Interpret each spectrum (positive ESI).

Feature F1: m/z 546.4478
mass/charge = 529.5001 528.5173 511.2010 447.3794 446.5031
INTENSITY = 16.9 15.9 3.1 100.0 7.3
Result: Tentative formulas, best first: C34H60NO4+ (37% of fragment height). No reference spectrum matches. RT 4757 s.

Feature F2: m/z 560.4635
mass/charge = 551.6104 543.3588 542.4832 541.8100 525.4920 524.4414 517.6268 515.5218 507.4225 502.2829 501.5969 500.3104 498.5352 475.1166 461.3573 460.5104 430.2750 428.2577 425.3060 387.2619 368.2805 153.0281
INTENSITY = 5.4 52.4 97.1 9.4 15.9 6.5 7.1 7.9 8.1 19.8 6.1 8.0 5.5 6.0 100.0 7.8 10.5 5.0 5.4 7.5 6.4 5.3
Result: Best ion formula, uncertain: C35H62NO4+. A better scan would help confirm this. Much of the strong signal is not assigned to this ion. RT 4763 s.

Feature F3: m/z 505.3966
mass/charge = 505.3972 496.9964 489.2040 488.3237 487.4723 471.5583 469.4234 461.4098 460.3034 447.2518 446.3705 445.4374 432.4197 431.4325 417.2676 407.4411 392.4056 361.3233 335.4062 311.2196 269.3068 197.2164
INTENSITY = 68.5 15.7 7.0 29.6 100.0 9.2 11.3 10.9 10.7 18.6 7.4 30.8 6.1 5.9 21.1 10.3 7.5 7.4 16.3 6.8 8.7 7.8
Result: Best ion formula, uncertain: C30H53N2O4+. A better scan would help confirm this. Much of the strong signal is not assigned to this ion. RT 4771 s.

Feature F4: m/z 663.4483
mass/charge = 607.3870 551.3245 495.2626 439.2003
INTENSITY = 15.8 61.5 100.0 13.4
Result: Likely Tris(2,4-di-tert-butylphenyl)phosphate, CC(C)(C)c1ccc(OP(=O)(Oc2ccc(C(C)(C)C)cc2C(C)(C)C)Oc2ccc(C(C)(C)C)cc2C(C)(C)C)c(C(C)(C)C)c1 (C42H63O4P, [M+H]+). Class: Organic phosphoric acids and derivatives. Confidence 0.80. RT 4772 s.
Structure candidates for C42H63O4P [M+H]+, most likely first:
- 0.80 Tris(2,4-di-tert-butylphenyl)phosphate, CC(C)(C)c1ccc(OP(=O)(Oc2ccc(C(C)(C)C)cc2C(C)(C)C)Oc2ccc(C(C)(C)C)cc2C(C)(C)C)c(C(C)(C)C)c1
- 0.04 tris(3,5-ditert-butylphenyl) phosphate, CC(C)(C)c1cc(OP(=O)(Oc2cc(C(C)(C)C)cc(C(C)(C)C)c2)Oc2cc(C(C)(C)C)cc(C(C)(C)C)c2)cc(C(C)(C)C)c1
- 0.16 something else
Assigned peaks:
- 607.3870: C38H56O4P+
- 551.3245: C34H48O4P+
- 495.2626: C30H40O4P+
- 439.2003: C26H32O4P+

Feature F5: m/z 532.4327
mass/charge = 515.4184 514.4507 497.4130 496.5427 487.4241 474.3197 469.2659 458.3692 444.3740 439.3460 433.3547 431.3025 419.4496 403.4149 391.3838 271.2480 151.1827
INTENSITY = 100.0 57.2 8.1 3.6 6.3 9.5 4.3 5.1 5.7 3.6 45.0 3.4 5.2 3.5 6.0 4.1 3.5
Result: Best ion formula, uncertain: C33H58NO4+. A better scan would help confirm this. Much of the strong signal is not assigned to this ion. RT 4776 s.

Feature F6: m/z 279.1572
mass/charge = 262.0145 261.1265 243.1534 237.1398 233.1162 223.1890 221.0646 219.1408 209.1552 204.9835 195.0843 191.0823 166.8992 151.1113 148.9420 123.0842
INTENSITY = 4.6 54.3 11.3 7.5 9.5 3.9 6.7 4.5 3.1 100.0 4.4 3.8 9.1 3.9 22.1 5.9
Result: Best ion formula, uncertain: C16H23O4+. Much of the strong signal is not assigned to this ion. RT 4782 s.

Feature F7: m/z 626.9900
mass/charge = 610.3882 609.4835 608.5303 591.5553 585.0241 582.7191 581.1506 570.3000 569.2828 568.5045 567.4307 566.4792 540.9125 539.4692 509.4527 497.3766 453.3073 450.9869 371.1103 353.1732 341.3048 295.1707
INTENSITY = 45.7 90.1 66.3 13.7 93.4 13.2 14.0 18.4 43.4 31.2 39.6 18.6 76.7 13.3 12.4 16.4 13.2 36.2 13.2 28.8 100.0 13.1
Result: Reads as inorganic or metal-containing ion. A better scan would help confirm this. Confidence 0.78. RT 4785 s.

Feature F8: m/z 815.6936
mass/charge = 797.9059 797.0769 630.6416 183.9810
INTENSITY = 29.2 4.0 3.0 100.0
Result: Best ion formula, uncertain: C47H96N2O6P+. RT 4788 s.

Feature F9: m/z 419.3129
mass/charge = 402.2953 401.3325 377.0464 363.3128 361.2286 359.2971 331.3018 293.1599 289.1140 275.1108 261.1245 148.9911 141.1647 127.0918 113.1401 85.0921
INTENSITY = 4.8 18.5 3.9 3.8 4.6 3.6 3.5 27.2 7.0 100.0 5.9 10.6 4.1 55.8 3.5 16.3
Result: Best ion formula, uncertain: C26H43O4+. A better scan would help confirm this. Much of the strong signal is not assigned to this ion. RT 4790 s.

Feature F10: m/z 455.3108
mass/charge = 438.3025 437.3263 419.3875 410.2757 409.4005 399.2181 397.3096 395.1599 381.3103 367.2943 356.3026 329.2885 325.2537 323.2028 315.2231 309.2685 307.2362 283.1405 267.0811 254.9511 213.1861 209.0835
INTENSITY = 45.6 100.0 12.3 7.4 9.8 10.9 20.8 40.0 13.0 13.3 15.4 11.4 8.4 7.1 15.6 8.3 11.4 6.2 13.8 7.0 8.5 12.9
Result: Best ion formula, uncertain: C27H44NaO4+. A better scan would help confirm this. RT 4794 s.

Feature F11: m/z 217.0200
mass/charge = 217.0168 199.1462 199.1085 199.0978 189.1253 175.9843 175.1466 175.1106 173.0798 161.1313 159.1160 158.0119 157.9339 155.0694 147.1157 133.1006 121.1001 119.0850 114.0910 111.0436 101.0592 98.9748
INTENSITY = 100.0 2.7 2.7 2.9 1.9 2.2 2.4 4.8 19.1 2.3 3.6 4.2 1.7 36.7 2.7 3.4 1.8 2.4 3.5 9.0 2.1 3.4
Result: No formula scored well. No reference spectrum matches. RT 4798 s.

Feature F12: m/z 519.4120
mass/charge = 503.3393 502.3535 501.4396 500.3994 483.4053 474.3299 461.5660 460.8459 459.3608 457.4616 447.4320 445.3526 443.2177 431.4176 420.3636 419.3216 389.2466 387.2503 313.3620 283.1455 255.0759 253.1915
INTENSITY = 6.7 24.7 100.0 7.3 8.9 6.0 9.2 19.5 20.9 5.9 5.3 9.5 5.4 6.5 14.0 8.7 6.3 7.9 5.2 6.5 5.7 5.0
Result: Best ion formula, uncertain: C31H55N2O4+. A better scan would help confirm this. RT 4802 s.

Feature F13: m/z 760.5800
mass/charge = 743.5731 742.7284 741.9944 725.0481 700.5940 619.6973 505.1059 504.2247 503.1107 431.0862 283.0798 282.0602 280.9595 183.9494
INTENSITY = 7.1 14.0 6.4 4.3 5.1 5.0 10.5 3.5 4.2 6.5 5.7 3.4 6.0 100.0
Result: The ion is C42H83NO8P+. Much of the strong signal is not assigned to this ion. RT 4805 s.

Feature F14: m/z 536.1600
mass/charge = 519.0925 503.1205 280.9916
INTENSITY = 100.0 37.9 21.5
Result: Reads as siloxane background ion. A better scan would help confirm this. Confidence 0.93. RT 4806 s.

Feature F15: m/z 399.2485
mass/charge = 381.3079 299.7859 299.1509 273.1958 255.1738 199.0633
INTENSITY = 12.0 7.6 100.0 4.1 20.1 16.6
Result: The ion is C18H40O7P+. A better scan would help confirm this. Much of the strong signal is not assigned to this ion. RT 4808 s.

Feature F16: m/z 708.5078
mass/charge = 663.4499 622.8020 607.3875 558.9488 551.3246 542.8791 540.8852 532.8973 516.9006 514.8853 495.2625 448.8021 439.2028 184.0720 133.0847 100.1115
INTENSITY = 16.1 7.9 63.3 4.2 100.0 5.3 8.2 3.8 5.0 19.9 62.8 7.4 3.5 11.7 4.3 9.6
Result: Losses from the precursor: C2H7N to 663.4499. Small ions: 100.1115 C6H14N+. No formula scored well. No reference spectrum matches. RT 4812 s.

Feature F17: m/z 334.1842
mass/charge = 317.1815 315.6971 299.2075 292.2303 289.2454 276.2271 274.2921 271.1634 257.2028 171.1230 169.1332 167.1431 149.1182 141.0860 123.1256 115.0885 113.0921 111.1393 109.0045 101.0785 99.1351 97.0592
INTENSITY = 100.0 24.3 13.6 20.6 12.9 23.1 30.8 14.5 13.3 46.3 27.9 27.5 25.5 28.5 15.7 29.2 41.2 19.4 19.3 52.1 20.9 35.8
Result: Small ions: 171.1230 C7H15N4O+, 169.1332 C9H17N2O+. No formula scored well. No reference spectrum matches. RT 4816 s.

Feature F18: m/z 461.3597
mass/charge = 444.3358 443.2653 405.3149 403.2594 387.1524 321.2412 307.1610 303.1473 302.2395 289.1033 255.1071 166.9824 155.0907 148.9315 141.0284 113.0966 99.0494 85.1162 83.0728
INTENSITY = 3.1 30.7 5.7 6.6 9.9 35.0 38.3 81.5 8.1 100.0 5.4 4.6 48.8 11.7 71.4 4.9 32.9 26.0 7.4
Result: The ion is C29H49O4+. A better scan would help confirm this. Much of the strong signal is not assigned to this ion. RT 4820 s.

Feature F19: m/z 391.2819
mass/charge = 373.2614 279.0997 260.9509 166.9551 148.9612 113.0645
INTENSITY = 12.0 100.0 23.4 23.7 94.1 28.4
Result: Best ion formula, uncertain: C24H39O4+. A better scan would help confirm this. Much of the strong signal is not assigned to this ion. RT 4821 s.

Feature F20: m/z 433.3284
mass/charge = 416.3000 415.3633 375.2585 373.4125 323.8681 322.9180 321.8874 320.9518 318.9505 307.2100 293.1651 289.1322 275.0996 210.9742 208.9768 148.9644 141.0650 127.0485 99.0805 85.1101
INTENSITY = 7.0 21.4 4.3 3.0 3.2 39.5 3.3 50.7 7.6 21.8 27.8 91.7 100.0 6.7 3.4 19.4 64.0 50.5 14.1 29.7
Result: Best ion formula, uncertain: C27H45O4+. This ion alone may not settle the call. Much of the strong signal is not assigned to this ion. RT 4821 s.

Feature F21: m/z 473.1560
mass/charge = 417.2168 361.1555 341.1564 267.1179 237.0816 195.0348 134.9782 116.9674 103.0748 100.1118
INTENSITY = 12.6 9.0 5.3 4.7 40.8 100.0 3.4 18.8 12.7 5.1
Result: Small ions: 103.0748 C5H11O2+, 100.1118 C6H14N+. No formula scored well. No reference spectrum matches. RT 4822 s.

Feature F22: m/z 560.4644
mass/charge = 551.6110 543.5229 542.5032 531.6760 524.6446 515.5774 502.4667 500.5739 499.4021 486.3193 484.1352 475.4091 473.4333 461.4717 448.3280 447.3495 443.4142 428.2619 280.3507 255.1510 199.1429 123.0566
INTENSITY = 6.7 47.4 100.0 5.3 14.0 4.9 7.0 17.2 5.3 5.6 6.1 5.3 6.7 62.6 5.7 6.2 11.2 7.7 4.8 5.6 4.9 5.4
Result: The ion is C35H62NO4+. A better scan would help confirm this. RT 4827 s.

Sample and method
Organism: Mus musculus
Instrument: LTQ Orbitrap Velos
Time: 7 days
Material: lung
Method: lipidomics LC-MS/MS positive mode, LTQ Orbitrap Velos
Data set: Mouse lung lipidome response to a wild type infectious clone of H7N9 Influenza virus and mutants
